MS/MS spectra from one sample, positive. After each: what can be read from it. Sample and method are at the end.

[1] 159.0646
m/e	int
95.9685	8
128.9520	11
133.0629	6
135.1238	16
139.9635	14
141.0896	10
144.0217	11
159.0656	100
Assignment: Tentative composition C7H11O4+. A better scan would help confirm this. Eluted at 2.5 min.

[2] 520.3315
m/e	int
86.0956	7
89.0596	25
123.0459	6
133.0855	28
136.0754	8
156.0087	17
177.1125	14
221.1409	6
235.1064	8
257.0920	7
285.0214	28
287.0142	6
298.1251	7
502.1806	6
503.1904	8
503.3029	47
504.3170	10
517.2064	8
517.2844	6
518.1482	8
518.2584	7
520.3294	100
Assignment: Likely undecaethylene glycol, OCCOCCOCCOCCOCCOCCOCCOCCOCCOCCOCCO (C22H46O12, [M+NH4]+). Eluted at 2.3 min.

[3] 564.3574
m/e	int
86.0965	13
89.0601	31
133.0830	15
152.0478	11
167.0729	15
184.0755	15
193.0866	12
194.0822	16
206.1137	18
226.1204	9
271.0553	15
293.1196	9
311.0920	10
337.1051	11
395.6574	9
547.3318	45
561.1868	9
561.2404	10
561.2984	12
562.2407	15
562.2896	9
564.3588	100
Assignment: Mass differences fit NH3 to 547.3318. Low-mass fragments fit 89.0601 C4H9O2+, 86.0965 C5H12N+. Possible markers: 89.0601 (polyethylene glycol unit). Eluted at 2.5 min.

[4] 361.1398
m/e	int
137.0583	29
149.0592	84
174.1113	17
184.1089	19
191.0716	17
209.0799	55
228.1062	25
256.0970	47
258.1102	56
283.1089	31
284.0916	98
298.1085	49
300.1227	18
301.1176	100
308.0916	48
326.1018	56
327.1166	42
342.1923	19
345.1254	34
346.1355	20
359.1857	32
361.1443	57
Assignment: Mass differences fit H2O + NH3 to 326.1018, C2H4O2 to 301.1176. Eluted at 2.4 min.

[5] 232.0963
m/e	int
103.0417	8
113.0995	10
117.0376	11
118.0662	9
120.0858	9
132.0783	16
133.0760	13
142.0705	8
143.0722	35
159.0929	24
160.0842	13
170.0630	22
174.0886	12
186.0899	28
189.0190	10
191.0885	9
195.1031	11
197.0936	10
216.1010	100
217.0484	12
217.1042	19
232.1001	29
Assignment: Tentative composition C13H14NO3+. Eluted at 2.4 min.

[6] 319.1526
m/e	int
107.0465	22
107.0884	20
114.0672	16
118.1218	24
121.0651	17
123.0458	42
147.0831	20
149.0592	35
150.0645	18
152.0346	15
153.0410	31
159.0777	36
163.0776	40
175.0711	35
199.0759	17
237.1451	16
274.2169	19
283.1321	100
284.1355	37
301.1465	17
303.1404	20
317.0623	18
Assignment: Ion C18H23O5+, likely [M+H]+ of C18H22O5; structure open. Some main peaks are unassigned, so the spectrum may be mixed. Eluted at 2.6 min.

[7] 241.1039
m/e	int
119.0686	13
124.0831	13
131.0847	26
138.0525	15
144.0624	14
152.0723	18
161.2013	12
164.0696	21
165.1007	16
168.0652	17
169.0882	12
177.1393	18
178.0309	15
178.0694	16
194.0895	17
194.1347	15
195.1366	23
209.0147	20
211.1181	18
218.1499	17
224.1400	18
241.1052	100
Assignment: Tentative composition C10H18NaO5+. Another ion of the same compound would help confirm this. Eluted at 2.4 min.

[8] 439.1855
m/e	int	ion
119.0489	9	C8H7O+
147.0429	100	C9H7O2+
148.0454	9
201.0555	19
203.1157	7
204.1013	72	C12H14NO2+
205.1049	6
206.1171	8	C12H16NO2+
221.1279	7	C12H17N2O2+
256.0599	13	C14H10NO4+
274.1881	6
275.1711	14
291.0562	5
292.1988	59
293.2081	7
323.0929	22	C22H13NO2+•
421.2130	5
422.1570	11	C24H24NO6+
423.1548	7	C23H23N2O6+
437.2195	5
437.2528	6
439.1843	53	precursor
Assignment: Ion C24H27N2O6+, likely [M+H]+ of C24H26N2O6; structure open. A better scan would help confirm this. Confidence 0.70. Eluted at 2.4 min.

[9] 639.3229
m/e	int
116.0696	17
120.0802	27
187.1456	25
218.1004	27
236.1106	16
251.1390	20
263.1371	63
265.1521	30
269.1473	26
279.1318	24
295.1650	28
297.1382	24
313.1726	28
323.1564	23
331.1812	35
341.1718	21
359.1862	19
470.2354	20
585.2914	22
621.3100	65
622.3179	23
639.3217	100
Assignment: Ranked ion formulas (unconfirmed): C33H48N2NaO9+ 0.36. Mass differences fit H2O to 621.3100, 3 H2O to 585.2914. Low-mass fragments fit 120.0802 C8H10N+, 116.0696 C5H10NO2+. Possible markers: 120.0802 (phenylalanine immonium). Eluted at 2.5 min.

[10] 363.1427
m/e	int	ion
84.0808	6
116.0705	7
135.0836	6
149.0585	100	C9H9O2+
163.0711	13
164.0730	5
191.0727	12
209.0810	76	C11H13O4+
210.0850	9
237.0754	5	C12H13O5+
258.1096	7
284.0840	12
301.1194	10
308.0883	5
309.1098	8	C19H17O4+
326.1051	8
327.1200	46	C19H19O5+
328.1273	6
345.1327	20	C19H21O6+
361.1480	8
361.1888	10
363.1447	7	precursor
Assignment: Ion C19H23O7+, likely [M+H]+ of C19H22O7; structure open. Confidence 0.79. Eluted at 2.4 min.

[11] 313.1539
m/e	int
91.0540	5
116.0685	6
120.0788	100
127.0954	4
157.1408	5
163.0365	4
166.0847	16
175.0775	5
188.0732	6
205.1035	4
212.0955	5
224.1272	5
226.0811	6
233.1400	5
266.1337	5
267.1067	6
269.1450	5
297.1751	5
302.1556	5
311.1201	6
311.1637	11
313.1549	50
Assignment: Ion formula C18H21N2O3+; adduct and structure open. Eluted at 2.3 min.

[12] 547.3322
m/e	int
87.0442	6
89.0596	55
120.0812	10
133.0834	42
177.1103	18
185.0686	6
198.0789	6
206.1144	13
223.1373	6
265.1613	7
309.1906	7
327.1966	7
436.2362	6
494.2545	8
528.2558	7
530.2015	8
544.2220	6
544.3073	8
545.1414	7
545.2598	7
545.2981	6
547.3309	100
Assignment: Low-mass fragments fit 89.0596 C4H9O2+, 87.0442 C4H7O2+. Possible markers: 89.0596 (polyethylene glycol unit). Eluted at 2.4 min.

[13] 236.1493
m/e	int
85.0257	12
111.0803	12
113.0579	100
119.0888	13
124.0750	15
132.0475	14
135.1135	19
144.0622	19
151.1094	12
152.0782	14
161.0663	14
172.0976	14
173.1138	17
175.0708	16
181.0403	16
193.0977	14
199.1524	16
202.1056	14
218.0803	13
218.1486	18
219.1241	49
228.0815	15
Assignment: No annotation. Eluted at 2.4 min.

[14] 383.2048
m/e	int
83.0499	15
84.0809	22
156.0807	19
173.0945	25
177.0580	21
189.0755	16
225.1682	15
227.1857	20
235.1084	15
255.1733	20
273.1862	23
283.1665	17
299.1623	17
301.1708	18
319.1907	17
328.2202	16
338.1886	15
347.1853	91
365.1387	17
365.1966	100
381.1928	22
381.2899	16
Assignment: Low-mass fragments fit 156.0807 C11H10N+, 84.0809 C5H10N+. Possible markers: 84.0809 (lysine or pipecolate immonium). Eluted at 2.6 min.

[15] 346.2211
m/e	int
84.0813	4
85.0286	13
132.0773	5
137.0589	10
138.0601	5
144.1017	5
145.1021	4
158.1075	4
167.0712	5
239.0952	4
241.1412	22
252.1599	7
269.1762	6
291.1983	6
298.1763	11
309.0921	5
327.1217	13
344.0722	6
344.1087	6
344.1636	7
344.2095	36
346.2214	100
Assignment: Low-mass fragments fit 144.1017 C7H14NO2+, 85.0286 C4H5O2+. Eluted at 2.5 min.

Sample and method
Sample origin: Mus musculus
Acquired on: maXis
Preparation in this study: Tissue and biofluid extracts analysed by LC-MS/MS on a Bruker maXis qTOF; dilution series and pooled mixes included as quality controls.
Treatment: saline, Streptococcus
Material: feces
Title: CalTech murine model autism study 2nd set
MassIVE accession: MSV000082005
